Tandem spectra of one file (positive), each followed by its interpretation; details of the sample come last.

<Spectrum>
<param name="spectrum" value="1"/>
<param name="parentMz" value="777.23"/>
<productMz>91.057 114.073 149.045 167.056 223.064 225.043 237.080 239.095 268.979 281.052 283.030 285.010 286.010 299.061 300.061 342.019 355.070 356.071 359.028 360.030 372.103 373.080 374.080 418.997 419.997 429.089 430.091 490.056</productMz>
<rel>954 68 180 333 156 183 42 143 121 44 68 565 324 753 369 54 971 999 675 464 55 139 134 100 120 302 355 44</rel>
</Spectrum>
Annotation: Reads as siloxane background ion. Confidence 0.95. Retention 704 s.

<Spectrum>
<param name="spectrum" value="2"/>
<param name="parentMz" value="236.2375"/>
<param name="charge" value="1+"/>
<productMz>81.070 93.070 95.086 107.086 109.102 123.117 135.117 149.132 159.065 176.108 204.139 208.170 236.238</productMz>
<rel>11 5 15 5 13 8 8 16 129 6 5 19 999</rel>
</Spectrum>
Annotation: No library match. No formula scored well. Low-mass fragments fit 149.132 C11H17+, 135.117 C10H15+, 123.117 C9H15+, 109.102 C8H13+, 95.086 C7H11+, 81.070 C6H9+. Retention 433 s.

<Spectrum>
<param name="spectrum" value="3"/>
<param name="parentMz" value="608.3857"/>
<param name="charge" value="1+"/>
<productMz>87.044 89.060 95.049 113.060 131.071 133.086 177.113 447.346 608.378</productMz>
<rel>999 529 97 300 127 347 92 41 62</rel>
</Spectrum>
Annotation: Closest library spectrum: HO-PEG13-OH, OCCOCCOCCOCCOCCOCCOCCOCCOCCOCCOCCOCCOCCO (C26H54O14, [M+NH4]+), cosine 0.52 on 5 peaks; too weak to name it. No formula scored well. Low-mass fragments fit 133.086 C6H13O3+, 131.071 C6H11O3+, 113.060 C6H9O2+, 95.049 C6H7O+, 89.060 C4H9O2+, 87.044 C4H7O2+. Possible markers: 133.086 (polyethylene glycol unit), 89.060 (polyethylene glycol unit). Retention 315 s.

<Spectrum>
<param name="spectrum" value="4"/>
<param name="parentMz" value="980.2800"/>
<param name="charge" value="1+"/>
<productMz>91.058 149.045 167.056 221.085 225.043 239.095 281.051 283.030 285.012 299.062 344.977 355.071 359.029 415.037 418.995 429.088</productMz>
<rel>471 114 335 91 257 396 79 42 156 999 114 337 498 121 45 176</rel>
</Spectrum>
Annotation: Reads as siloxane background ion. Confidence 0.95. Retention 716 s.

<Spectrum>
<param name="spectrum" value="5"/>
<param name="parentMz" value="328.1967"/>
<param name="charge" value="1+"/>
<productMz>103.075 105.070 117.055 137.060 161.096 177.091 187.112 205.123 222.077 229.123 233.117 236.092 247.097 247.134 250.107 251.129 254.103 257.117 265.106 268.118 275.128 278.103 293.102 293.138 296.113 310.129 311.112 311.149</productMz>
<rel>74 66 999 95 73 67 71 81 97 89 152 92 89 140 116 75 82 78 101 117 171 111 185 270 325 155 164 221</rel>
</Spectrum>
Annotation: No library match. No formula scored well. Low-mass fragments fit 117.055 C5H9O3+, 105.070 C8H9+. Retention 284 s.

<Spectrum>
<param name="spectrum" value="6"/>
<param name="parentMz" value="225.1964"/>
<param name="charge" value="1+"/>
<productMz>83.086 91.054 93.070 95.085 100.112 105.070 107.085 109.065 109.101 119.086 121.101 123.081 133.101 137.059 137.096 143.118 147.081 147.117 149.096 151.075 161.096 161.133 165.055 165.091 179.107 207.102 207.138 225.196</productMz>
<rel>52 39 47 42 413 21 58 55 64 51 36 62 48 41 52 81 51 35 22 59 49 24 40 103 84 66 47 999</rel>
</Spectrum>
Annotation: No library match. No formula scored well. Low-mass fragments fit 143.118 C7H15N2O+, 123.081 C8H11O+, 121.101 C9H13+, 109.101 C8H13+, 109.065 C7H9O+, 107.085 C8H11+, 100.112 C6H14N+, 95.085 C7H11+, 93.070 C7H9+, 83.086 C6H11+. Retention 860 s.

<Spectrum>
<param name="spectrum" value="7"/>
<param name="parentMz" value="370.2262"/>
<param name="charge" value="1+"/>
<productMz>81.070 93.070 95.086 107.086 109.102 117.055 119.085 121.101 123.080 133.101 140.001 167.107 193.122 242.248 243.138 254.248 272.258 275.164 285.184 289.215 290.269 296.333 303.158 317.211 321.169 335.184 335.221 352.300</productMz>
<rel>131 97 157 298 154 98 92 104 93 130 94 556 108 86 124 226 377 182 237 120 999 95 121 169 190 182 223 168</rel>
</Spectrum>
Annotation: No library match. No formula scored well. Low-mass fragments fit 133.101 C10H13+, 121.101 C9H13+, 119.085 C9H11+, 117.055 C5H9O3+, 109.102 C8H13+, 107.086 C8H11+, 95.086 C7H11+, 93.070 C7H9+, 81.070 C6H9+. Retention 556 s.

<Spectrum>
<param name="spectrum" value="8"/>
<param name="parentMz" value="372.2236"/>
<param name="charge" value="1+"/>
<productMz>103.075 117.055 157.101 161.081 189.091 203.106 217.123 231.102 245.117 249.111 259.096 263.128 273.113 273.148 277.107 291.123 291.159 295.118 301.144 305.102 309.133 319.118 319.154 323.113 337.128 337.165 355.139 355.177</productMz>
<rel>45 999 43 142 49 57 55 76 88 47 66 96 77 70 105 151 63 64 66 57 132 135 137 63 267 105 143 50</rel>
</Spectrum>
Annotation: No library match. No formula scored well. Low-mass fragments fit 161.081 C7H13O4+, 117.055 C5H9O3+. Retention 300 s.

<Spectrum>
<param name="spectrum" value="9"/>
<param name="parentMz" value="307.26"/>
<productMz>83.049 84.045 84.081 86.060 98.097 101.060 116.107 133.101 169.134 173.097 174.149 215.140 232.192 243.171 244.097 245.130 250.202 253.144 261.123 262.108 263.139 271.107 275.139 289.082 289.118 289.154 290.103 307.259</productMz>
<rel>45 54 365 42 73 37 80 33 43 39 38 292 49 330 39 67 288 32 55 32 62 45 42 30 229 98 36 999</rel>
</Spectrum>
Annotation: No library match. No formula scored well. Low-mass fragments fit 174.149 C9H20NO2+, 116.107 C6H14NO+, 101.060 C5H9O2+, 98.097 C6H12N+, 86.060 C4H8NO+, 84.081 C5H10N+, 84.045 C4H6NO+, 83.049 C5H7O+. Possible markers: 84.081 (lysine or pipecolate immonium). Retention 156 s.

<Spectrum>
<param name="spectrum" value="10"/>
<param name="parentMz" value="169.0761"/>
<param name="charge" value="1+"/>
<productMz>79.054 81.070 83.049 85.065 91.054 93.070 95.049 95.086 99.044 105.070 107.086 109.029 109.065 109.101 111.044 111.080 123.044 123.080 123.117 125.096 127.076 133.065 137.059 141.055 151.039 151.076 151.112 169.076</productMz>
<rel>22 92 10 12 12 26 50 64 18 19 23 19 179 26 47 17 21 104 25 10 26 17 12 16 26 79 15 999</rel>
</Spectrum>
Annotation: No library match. No formula scored well. Low-mass fragments fit 109.101 C8H13+, 107.086 C8H11+, 95.086 C7H11+, 93.070 C7H9+, 91.054 C7H7+, 81.070 C6H9+, 79.054 C6H7+. Retention 231 s.

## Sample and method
Source given for the study: environmental samples
Mass spectrometer: Q Exactive
Study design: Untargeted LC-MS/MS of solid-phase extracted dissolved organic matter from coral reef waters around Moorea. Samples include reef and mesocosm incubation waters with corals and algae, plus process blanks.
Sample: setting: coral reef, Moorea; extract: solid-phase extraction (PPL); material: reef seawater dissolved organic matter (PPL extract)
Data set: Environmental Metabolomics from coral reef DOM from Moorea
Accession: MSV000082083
